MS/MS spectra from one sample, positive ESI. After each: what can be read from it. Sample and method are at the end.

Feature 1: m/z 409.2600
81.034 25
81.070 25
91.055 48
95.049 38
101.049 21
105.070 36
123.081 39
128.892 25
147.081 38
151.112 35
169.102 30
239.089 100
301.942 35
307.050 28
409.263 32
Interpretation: Tentative composition C23H37O6+. A better scan would help confirm this. Elutes at 4.0 min.
Peaks:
- 81.034 C5H5O+
- 81.070 C6H9+
- 91.055 C7H7+
- 95.049 C6H7O+
- 105.070 C8H9+
- 123.081 C8H11O+
- 147.081 C10H11O+
- 151.112 C10H15O+
- 169.102 C13H13+
- 409.263 C23H37O6+ (precursor)

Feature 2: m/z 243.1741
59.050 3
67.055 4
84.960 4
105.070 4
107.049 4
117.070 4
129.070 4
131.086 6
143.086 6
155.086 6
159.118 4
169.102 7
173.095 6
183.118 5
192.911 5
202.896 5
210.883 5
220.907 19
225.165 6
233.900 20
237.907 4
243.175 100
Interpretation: Tentative composition C17H23O+. Elutes at 4.8 min.
Peaks:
- 59.050 C3H7O+
- 67.055 C5H7+
- 105.070 C8H9+
- 107.049 C7H7O+
- 117.070 C9H9+
- 129.070 C10H9+
- 131.086 C10H11+
- 143.086 C11H11+
- 155.086 C12H11+
- 159.118 C12H15+
- 169.102 C13H13+
- 173.095 C12H13O+
- 183.118 C14H15+
- 225.165 C17H21+
- 243.175 C17H23O+ (precursor)
Chance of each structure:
- C=C1CC(c2ccccc2)OC2CC(C)CCC12 as [M+H]+, p=0.10
- heptadeca-7,9,15-trien-11,13-diyn-3-ol, CC=CC#CC#CC=CC=CCCCC(O)CC as [M+H]+, p=0.06
- dihydrooenanthotoxin, CCCC(O)CCC=CC=CC#CC#CCCCO as [M+H-H2O]+, p=0.04
- none of these, p=0.80

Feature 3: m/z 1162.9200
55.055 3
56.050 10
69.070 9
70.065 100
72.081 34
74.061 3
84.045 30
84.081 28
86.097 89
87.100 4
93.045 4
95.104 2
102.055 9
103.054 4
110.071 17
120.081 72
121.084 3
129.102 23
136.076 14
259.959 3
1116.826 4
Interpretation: By mass alone: 136.076 C8H10NO+, 129.102 C6H13N2O+, 120.081 C8H10N+, 110.071 C5H8N3+, 102.055 C4H8NO2+, 86.097 C5H12N+, 84.081 C5H10N+, 84.045 C4H6NO+, 72.081 C4H10N+, 70.065 C4H8N+, 69.070 C5H9+, 56.050 C3H6N+. Possible markers: 120.081 (phenylalanine immonium), 110.071 (histidine immonium), 86.097 (leucine or isoleucine immonium). No confident formula. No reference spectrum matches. Elutes at 4.6 min.

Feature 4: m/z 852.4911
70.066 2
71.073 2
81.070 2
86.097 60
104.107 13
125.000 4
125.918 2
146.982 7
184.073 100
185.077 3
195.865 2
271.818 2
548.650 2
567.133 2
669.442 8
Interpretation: By mass alone: 104.107 C5H14NO+, 86.097 C5H12N+. No confident formula. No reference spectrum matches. Elutes at 6.9 min.

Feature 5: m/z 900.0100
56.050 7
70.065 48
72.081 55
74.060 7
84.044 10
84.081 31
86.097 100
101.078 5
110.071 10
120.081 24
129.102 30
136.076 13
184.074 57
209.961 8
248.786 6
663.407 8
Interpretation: By mass alone: 136.076 C8H10NO+, 129.102 C6H13N2O+, 120.081 C8H10N+, 110.071 C5H8N3+, 86.097 C5H12N+, 84.081 C5H10N+, 84.044 C4H6NO+, 74.060 C3H8NO+, 72.081 C4H10N+, 70.065 C4H8N+, 56.050 C3H6N+. Possible markers: 120.081 (phenylalanine immonium), 84.081 (lysine or pipecolate immonium), 70.065 (proline immonium). No confident formula. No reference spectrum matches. Elutes at 5.3 min.

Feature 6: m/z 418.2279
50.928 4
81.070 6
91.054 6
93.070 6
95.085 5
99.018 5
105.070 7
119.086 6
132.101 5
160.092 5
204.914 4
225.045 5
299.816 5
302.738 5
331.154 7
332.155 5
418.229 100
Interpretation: Tentative composition C22H34NaO6+. The selected precursor is its M+1 isotope peak. Elutes at 4.8 min.

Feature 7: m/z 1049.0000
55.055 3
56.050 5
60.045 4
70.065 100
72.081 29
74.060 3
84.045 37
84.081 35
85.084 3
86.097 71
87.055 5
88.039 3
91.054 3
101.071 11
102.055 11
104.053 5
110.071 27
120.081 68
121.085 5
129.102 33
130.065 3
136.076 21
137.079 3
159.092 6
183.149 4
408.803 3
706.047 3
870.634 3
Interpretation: By mass alone: 159.092 C10H11N2+, 136.076 C8H10NO+, 129.102 C6H13N2O+, 120.081 C8H10N+, 110.071 C5H8N3+, 102.055 C4H8NO2+, 101.071 C4H9N2O+, 87.055 C3H7N2O+, 86.097 C5H12N+, 84.081 C5H10N+, 84.045 C4H6NO+, 72.081 C4H10N+, 70.065 C4H8N+, 56.050 C3H6N+. Possible markers: 136.076 (tyrosine immonium), 120.081 (phenylalanine immonium), 110.071 (histidine immonium). No confident formula. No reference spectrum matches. Elutes at 5.2 min.

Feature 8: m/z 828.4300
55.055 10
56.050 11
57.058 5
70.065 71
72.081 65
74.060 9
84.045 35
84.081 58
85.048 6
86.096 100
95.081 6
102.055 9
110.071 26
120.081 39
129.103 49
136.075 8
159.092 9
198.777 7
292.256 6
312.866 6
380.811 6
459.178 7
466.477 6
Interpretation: By mass alone: 159.092 C10H11N2+, 129.103 C6H13N2O+, 120.081 C8H10N+, 110.071 C5H8N3+, 102.055 C4H8NO2+, 86.096 C5H12N+, 84.081 C5H10N+, 84.045 C4H6NO+, 74.060 C3H8NO+, 72.081 C4H10N+, 70.065 C4H8N+, 56.050 C3H6N+, 55.055 C4H7+. Possible markers: 120.081 (phenylalanine immonium), 110.071 (histidine immonium), 86.096 (leucine or isoleucine immonium). No confident formula. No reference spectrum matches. Elutes at 4.5 min.

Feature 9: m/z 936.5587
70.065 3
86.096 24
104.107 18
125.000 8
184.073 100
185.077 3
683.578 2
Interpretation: By mass alone: 104.107 C5H14NO+, 86.096 C5H12N+. Possible markers: 104.107 (choline). No confident formula. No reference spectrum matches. Elutes at 6.2 min.

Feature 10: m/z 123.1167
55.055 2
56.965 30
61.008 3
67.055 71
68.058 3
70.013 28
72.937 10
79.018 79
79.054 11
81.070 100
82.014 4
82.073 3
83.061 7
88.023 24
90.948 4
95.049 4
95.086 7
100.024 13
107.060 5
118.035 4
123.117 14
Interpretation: Ion formula C9H15+; adduct and structure open. Elutes at 6.3 min.

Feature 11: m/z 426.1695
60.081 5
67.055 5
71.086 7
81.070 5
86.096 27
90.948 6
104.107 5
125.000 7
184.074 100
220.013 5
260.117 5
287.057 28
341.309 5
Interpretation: By mass alone: 104.107 C5H14NO+, 86.096 C5H12N+, 81.070 C6H9+, 71.086 C5H11+. No confident formula. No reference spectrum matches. Elutes at 6.6 min.

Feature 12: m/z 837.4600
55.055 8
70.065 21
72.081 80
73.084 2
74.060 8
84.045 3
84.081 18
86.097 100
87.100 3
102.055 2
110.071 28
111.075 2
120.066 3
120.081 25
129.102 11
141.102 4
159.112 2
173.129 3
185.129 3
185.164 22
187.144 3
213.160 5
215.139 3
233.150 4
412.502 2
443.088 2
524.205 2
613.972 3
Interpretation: By mass alone: 129.102 C6H13N2O+, 120.081 C8H10N+, 110.071 C5H8N3+, 86.097 C5H12N+, 84.081 C5H10N+, 74.060 C3H8NO+, 72.081 C4H10N+, 70.065 C4H8N+, 55.055 C4H7+. Possible markers: 120.081 (phenylalanine immonium), 110.071 (histidine immonium), 86.097 (leucine or isoleucine immonium). No confident formula. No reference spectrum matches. Elutes at 4.2 min.

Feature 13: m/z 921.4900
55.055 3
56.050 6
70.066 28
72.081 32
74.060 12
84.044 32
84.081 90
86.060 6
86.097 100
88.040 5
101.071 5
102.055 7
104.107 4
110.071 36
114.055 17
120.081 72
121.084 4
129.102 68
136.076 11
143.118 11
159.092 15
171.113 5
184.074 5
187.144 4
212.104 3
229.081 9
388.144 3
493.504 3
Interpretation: By mass alone: 159.092 C10H11N2+, 143.118 C7H15N2O+, 129.102 C6H13N2O+, 120.081 C8H10N+, 114.055 C5H8NO2+, 110.071 C5H8N3+, 102.055 C4H8NO2+, 101.071 C4H9N2O+, 88.040 C3H6NO2+, 86.097 C5H12N+, 86.060 C4H8NO+, 84.081 C5H10N+, 84.044 C4H6NO+, 74.060 C3H8NO+, 72.081 C4H10N+, 70.066 C4H8N+, 56.050 C3H6N+. Possible markers: 159.092 (tryptophan immonium), 120.081 (phenylalanine immonium), 110.071 (histidine immonium). No confident formula. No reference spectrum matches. Elutes at 4.6 min.

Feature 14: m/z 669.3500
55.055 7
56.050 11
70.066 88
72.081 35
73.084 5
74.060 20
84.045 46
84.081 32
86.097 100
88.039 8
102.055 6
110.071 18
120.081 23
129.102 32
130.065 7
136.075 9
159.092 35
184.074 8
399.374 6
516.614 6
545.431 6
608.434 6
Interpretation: By mass alone: 159.092 C10H11N2+, 130.065 C9H8N+, 129.102 C6H13N2O+, 120.081 C8H10N+, 110.071 C5H8N3+, 102.055 C4H8NO2+, 88.039 C3H6NO2+, 86.097 C5H12N+, 84.081 C5H10N+, 84.045 C4H6NO+, 74.060 C3H8NO+, 72.081 C4H10N+, 70.066 C4H8N+, 56.050 C3H6N+, 55.055 C4H7+. Possible markers: 159.092 (tryptophan immonium), 120.081 (phenylalanine immonium), 110.071 (histidine immonium). No confident formula. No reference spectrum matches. Elutes at 4.9 min.

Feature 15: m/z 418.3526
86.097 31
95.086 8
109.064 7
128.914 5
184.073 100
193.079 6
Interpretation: By mass alone: 95.086 C7H11+, 86.097 C5H12N+. No confident formula. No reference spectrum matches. Elutes at 6.8 min.

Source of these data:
Sample origin: Mus musculus
Mass spectrometer: Q Exactive
Preparation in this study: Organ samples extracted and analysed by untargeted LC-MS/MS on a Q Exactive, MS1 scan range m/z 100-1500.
Material: heart
Sex: female
Project: ABX 3D Mouse Plates 22-28
Tags: 3DMouse
Accession: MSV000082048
